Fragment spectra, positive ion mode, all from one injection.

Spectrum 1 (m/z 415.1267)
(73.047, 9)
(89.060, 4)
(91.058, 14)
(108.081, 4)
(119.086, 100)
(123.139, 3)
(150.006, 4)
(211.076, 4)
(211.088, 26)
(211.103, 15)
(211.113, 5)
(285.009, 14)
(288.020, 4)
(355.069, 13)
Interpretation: Reads as siloxane background ion. Elutes at 24.0 min. Collision energy 30.

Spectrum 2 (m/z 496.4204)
(87.963, 7)
(89.060, 100)
(95.086, 10) (C7H11+)
(97.102, 9) (C7H13+)
(99.987, 8)
(133.086, 46)
(177.112, 20)
(211.097, 33)
(211.110, 46)
(253.875, 9)
(290.234, 8)
(305.208, 8)
(358.965, 8)
(408.494, 9)
(478.478, 14)
Interpretation: Likely formula C26H54O7 ([M+NH4]+, ion C26H58NO7+). Class: Organooxygen compounds. This scan alone may not settle the call. Elutes at 24.0 min. Collision energy 30.
Chance of each structure for C26H54O7 [M+NH4]+: 3,6,9,12,15,18-Hexaoxadotriacontan-1-ol, CCCCCCCCCCCCCCOCCOCCOCCOCCOCCOCCO 42% | other 58%

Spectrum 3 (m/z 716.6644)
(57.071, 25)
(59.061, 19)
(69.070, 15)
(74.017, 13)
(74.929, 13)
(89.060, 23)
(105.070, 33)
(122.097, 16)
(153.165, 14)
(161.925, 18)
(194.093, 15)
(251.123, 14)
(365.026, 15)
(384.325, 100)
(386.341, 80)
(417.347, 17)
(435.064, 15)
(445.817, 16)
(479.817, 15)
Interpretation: Low-mass fragments fit 122.097 C8H12N+, 105.070 C8H9+, 89.060 C4H9O2+, 69.070 C5H9+. Elutes at 24.0 min. Collision energy 30.

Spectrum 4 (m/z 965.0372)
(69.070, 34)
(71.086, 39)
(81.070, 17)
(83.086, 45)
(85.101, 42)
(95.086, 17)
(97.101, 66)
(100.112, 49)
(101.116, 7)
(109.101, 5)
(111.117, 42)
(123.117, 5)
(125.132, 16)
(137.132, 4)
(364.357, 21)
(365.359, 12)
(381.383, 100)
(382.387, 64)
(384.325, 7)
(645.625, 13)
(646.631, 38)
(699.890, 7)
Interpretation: Low-mass fragments fit 125.132 C9H17+, 111.117 C8H15+, 100.112 C6H14N+, 97.101 C7H13+, 95.086 C7H11+, 85.101 C6H13+, 83.086 C6H11+, 81.070 C6H9+, 71.086 C5H11+, 69.070 C5H9+. Elutes at 24.0 min. Collision energy 30.

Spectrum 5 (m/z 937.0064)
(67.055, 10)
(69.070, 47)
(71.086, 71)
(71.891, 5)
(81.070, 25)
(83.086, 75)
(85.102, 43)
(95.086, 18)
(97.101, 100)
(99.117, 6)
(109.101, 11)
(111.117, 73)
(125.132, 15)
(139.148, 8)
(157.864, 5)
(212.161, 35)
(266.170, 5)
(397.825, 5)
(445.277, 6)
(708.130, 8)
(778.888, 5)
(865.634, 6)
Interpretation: Low-mass fragments fit 139.148 C10H19+, 125.132 C9H17+, 111.117 C8H15+, 109.101 C8H13+, 99.117 C7H15+, 97.101 C7H13+, 95.086 C7H11+, 85.102 C6H13+, 83.086 C6H11+, 81.070 C6H9+, 71.086 C5H11+, 69.070 C5H9+, 67.055 C5H7+. Elutes at 24.0 min. Collision energy 30.

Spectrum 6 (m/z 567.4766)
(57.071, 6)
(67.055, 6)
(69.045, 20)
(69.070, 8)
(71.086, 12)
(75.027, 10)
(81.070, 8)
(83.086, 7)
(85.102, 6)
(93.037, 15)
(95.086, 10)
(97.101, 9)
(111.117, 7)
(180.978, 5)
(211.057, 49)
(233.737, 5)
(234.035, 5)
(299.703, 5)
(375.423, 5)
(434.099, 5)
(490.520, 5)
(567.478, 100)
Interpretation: Low-mass fragments fit 111.117 C8H15+, 97.101 C7H13+, 95.086 C7H11+, 85.102 C6H13+, 83.086 C6H11+, 81.070 C6H9+, 71.086 C5H11+, 69.045 C3H5N2+, 67.055 C5H7+. Elutes at 24.0 min. Collision energy 30.

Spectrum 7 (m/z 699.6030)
(57.070, 7) (C4H9+)
(83.086, 7) (C6H11+)
(95.086, 7) (C7H11+)
(105.070, 81) (C8H9+)
(109.101, 6) (C8H13+)
(117.070, 11) (C9H9+)
(120.081, 7) (C8H10N+)
(122.096, 48) (C8H12N+)
(131.085, 16) (C10H11+)
(145.101, 8) (C11H13+)
(173.132, 7) (C13H17+)
(210.192, 51)
(288.231, 8)
(355.298, 17)
(358.309, 8)
(367.298, 6)
(382.310, 11) (C26H40NO+)
(384.325, 100)
(400.320, 51) (C26H42NO2+)
(400.352, 6)
(401.351, 13)
(417.346, 36)
Interpretation: Ion formula probably C44H79N2O4+. Elutes at 24.0 min. Collision energy 30.
Chance of each structure for C44H78N2O4 [M+H]+: CCCCCCC(O)CC=CCCCCCCCC(=O)NCc1cccc(CNC(=O)CCCCCCCCCCC(O)CCCCCC)c1 (in silico) 15% | other 85%

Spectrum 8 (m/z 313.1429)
(50.908, 6)
(91.054, 100) (C7H7+)
(149.023, 38) (C8H5O3+)
(250.219, 6)
(292.277, 7)
Interpretation: [M+H]+ of C19H20O4; a weak lead is Benzyl butyl phthalate, CCCCOC(=O)c1ccccc1C(=O)OCc1ccccc1 or something close to it. Elutes at 24.0 min. Collision energy 30.
Chance of each structure for C19H20O4 [M+H]+: Benzyl butyl phthalate, CCCCOC(=O)c1ccccc1C(=O)OCc1ccccc1 61% | other 39%

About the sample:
Instrument: Thermo Q Exactive HF-X Orbitrap
Study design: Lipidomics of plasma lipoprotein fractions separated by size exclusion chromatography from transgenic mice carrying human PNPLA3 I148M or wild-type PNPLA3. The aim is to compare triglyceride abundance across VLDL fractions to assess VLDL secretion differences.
Run type: pooled QC
Method: reversed phase C30, polarity switching
Sample: sec fraction: QC Pool; sample source: Plasma VLDL Fraction; chromatography: Reversed phase; Thermo Accucore C30 (150 x 2.1 mm, 2.6 µm)
Project: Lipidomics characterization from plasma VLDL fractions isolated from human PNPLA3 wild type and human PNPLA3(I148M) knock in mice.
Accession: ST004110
